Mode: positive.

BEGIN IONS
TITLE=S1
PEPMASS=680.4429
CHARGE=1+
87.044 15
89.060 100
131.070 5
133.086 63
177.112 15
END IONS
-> Ion C30H66NO15+, likely [M+NH4]+ of C30H62O15; structure open. Likely class: Organooxygen compounds. (p = 0.87). Elutes at 3.1 min.
Structure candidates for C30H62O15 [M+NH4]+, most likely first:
  CCOCCOCCOCCOCCOCCOCCOCCOCCOCCOCCOCCOCCOCCOCCO 43%
  OCCOCCOCCOCCOCCOCCOCCCCOCCOCCOCCOCCOCCOCCOCCO 17%
  not listed 40%

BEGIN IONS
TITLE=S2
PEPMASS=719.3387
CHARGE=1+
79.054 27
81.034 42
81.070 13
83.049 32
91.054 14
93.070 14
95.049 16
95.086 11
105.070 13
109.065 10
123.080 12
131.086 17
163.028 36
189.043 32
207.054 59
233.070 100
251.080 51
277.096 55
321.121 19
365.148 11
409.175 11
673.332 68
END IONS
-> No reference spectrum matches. No formula scored well. Neutral losses: CH2O2 to 673.332. Fragments with one fitting formula: 131.086 C10H11+, 95.049 C6H7O+, 83.049 C5H7O+, 81.034 C5H5O+, 79.054 C6H7+. Elutes at 3.1 min.

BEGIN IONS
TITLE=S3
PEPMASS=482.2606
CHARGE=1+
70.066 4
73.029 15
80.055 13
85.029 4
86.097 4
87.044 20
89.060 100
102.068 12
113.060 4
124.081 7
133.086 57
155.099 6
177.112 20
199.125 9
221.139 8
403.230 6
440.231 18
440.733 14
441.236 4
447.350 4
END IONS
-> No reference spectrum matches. No formula scored well. Fragments with one fitting formula: 89.060 C4H9O2+, 87.044 C4H7O2+, 73.029 C3H5O2+. Elutes at 3.1 min.

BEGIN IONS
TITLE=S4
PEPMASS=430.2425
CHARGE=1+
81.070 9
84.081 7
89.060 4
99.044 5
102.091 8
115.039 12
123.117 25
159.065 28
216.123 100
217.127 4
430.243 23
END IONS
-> Main product ions: 216.123 C10H18NO4+, 159.065 C7H11O4+. [M+H]+ of C21H35NO8, probably COC(=O)CCC(=O)OCCN1C(C)(C)CC(OC(=O)CCC(=O)OC)CC1(C)C. Likely class: Carboxylic acids and derivatives. (p = 0.78). Elutes at 3.2 min.
Structure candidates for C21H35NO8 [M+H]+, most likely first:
  COC(=O)CCC(=O)OCCN1C(C)(C)CC(OC(=O)CCC(=O)OC)CC1(C)C 78%
  not listed 22%

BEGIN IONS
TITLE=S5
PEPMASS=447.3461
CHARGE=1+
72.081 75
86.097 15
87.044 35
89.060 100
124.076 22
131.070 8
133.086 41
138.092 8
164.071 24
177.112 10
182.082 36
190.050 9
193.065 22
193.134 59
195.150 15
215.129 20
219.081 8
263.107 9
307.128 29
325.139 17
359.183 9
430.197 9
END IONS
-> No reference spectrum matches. No formula scored well. Fragments with one fitting formula: 124.076 C7H10NO+, 89.060 C4H9O2+, 87.044 C4H7O2+, 86.097 C5H12N+, 72.081 C4H10N+. Elutes at 3.2 min.

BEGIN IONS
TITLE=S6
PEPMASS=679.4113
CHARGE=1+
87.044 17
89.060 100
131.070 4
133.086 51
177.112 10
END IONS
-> [M+H]+ of C30H62O16, probably HO-PEG15-OH, OCCOCCOCCOCCOCCOCCOCCOCCOCCOCCOCCOCCOCCOCCOCCO. Likely class: Organooxygen compounds. (p = 0.86). Elutes at 3.2 min.
Structure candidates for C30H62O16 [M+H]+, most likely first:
  HO-PEG15-OH, OCCOCCOCCOCCOCCOCCOCCOCCOCCOCCOCCOCCOCCOCCOCCO 86%
  not listed 14%

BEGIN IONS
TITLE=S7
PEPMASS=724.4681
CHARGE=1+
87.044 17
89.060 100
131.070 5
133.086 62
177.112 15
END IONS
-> Assigned ions: 177.112 C8H17O4+, 131.070 C6H11O3+, 89.060 C4H9O2+, 87.044 C4H7O2+. Best ion formula, uncertain: C32H70NO16+. (p = 0.59). Elutes at 3.2 min.
Structure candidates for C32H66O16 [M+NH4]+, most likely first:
  OCCOCCOCCOCCOCCOCCOCCOCCCCOCCOCCOCCOCCOCCOCCOCCO (in silico) 11%
  CCOCCOCCOCCOCCOCCOCCOCCOCCOCCOCCOCCOCCOCCOCCOCCO 4%
  not listed 85%

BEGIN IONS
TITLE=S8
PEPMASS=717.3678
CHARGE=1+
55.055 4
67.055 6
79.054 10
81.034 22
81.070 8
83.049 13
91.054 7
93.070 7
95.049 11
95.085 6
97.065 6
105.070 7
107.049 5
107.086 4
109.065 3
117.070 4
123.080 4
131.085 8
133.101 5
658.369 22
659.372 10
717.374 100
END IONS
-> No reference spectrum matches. No formula scored well. Fragments with one fitting formula: 95.049 C6H7O+, 83.049 C5H7O+, 81.070 C6H9+, 81.034 C5H5O+, 79.054 C6H7+. Elutes at 3.2 min.

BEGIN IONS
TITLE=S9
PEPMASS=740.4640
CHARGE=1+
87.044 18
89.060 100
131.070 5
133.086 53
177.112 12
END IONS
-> [M+NH4]+ of C32H66O17, probably HO-PEG16-OH, OCCOCCOCCOCCOCCOCCOCCOCCOCCOCCOCCOCCOCCOCCOCCOCCO. Likely class: Organooxygen compounds. (p = 0.84). Elutes at 3.2 min.
Structure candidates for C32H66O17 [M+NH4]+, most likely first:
  HO-PEG16-OH, OCCOCCOCCOCCOCCOCCOCCOCCOCCOCCOCCOCCOCCOCCOCCOCCO 84%
  not listed 16%

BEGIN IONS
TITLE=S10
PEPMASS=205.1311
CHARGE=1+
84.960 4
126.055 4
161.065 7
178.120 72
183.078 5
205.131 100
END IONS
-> Best ion formula, uncertain: C10H18N2NaO+. (p = 0.76). Elutes at 3.3 min.

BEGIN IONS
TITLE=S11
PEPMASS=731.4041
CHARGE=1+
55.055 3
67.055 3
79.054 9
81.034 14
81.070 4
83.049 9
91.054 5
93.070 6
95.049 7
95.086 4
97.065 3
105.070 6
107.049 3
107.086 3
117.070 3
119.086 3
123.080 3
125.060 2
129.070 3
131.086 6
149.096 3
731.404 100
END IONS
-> Best ion formula, uncertain: C31H64NaO17+. This ion alone may not settle the call. (p = 0.63). Elutes at 3.3 min.

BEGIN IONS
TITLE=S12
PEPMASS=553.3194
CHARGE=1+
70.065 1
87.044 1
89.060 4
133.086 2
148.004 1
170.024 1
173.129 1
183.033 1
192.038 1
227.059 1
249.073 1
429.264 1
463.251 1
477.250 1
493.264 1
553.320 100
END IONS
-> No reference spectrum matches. No formula scored well. Fragments with one fitting formula: 89.060 C4H9O2+, 87.044 C4H7O2+, 70.065 C4H8N+. Elutes at 3.3 min.

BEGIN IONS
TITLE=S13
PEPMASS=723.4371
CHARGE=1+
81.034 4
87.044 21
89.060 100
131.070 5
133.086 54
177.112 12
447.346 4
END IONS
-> [M+H]+ of C32H66O17, probably HO-PEG16-OH, OCCOCCOCCOCCOCCOCCOCCOCCOCCOCCOCCOCCOCCOCCOCCOCCO. Likely class: Organooxygen compounds. This scan alone may not settle the call. (p = 0.86). Elutes at 3.3 min.
Structure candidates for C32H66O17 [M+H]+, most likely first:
  HO-PEG16-OH, OCCOCCOCCOCCOCCOCCOCCOCCOCCOCCOCCOCCOCCOCCOCCOCCO 86%
  not listed 14%

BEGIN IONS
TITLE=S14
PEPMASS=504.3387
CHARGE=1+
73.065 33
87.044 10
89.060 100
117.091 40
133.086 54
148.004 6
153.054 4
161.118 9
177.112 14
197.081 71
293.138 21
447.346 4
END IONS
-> Assigned ions: 197.081 C10H13O4+, 117.091 C6H13O2+, 89.060 C4H9O2+, 73.065 C4H9O+. [M+NH4]+ of C22H46O11; best candidate, uncertain: CCOCCOCCOCCOCCOCCOCCOCCOCCOCCOCCO. Likely class: Organooxygen compounds. (p = 0.58). Elutes at 3.3 min.
Structure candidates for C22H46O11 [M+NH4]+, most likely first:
  CCOCCOCCOCCOCCOCCOCCOCCOCCOCCOCCO 58%
  not listed 42%

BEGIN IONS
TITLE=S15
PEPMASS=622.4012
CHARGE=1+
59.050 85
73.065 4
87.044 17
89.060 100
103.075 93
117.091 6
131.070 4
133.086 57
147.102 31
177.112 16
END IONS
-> [M+NH4]+ of C27H56O14; best candidate, uncertain: COCCOCCOCCOCCOCCOCCOCCOCCOCCOCCOCCOCCOCCO. Likely class: Organooxygen compounds. (p = 0.65). Elutes at 3.3 min.
Structure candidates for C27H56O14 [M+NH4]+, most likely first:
  COCCOCCOCCOCCOCCOCCOCCOCCOCCOCCOCCOCCOCCO 65%
  not listed 35%

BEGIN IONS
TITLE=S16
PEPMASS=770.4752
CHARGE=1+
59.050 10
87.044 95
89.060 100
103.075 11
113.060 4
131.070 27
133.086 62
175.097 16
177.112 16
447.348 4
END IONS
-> Best ion formula, uncertain: C33H72NO18+. (p = 0.62). Elutes at 3.3 min.

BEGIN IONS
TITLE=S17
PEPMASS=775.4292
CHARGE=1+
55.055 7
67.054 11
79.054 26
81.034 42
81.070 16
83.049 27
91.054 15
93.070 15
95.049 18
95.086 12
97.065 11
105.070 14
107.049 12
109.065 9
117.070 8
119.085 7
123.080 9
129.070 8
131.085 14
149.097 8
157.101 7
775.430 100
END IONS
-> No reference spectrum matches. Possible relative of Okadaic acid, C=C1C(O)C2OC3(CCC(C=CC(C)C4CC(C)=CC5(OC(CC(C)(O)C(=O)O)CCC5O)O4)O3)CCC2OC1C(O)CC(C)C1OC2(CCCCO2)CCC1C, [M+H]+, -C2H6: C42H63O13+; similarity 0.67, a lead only. No formula scored well. Fragments with one fitting formula: 95.049 C6H7O+, 83.049 C5H7O+, 81.070 C6H9+, 81.034 C5H5O+, 79.054 C6H7+. Elutes at 3.3 min.

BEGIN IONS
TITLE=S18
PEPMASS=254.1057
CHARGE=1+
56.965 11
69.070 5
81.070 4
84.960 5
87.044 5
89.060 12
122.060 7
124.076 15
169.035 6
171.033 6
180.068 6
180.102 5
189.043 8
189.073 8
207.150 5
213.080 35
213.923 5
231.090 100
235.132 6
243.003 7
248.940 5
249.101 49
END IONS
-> Reads as metal adduct ion. (p = 0.59). Elutes at 3.3 min.

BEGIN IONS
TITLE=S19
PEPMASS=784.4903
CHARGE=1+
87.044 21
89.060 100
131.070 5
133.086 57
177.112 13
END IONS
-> [M+NH4]+ of C34H70O18, probably HO-PEG17-OH, OCCOCCOCCOCCOCCOCCOCCOCCOCCOCCOCCOCCOCCOCCOCCOCCOCCO. Likely class: Organooxygen compounds. (p = 0.87). Elutes at 3.3 min.
Structure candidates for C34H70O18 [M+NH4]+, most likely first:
  HO-PEG17-OH, OCCOCCOCCOCCOCCOCCOCCOCCOCCOCCOCCOCCOCCOCCOCCOCCOCCO 87%
  not listed 13%

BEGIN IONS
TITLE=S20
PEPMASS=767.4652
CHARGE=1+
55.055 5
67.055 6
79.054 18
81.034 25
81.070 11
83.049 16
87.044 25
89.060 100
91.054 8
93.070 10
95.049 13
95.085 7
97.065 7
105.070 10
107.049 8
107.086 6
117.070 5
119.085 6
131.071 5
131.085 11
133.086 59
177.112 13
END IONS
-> [M+H]+ of C34H70O18, probably HO-PEG17-OH, OCCOCCOCCOCCOCCOCCOCCOCCOCCOCCOCCOCCOCCOCCOCCOCCOCCO. This scan alone may not settle the call. (p = 0.73). Elutes at 3.4 min.
Structure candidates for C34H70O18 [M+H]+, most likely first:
  HO-PEG17-OH, OCCOCCOCCOCCOCCOCCOCCOCCOCCOCCOCCOCCOCCOCCOCCOCCOCCO 73%
  not listed 27%

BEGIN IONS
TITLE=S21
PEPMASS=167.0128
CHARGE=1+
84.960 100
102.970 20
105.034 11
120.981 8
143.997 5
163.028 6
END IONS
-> Reads as inorganic or metal-containing ion. (p = 0.80). Elutes at 3.4 min.

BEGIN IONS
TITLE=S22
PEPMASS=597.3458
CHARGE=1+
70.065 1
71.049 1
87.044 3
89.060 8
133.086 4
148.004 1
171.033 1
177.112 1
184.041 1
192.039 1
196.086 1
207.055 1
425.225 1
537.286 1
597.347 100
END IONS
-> Best ion formula, uncertain: C26H54NaO13+. This ion alone may not settle the call. (p = 0.57). Elutes at 3.4 min.

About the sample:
Source: Homo sapiens
MS platform: Q Exactive
Study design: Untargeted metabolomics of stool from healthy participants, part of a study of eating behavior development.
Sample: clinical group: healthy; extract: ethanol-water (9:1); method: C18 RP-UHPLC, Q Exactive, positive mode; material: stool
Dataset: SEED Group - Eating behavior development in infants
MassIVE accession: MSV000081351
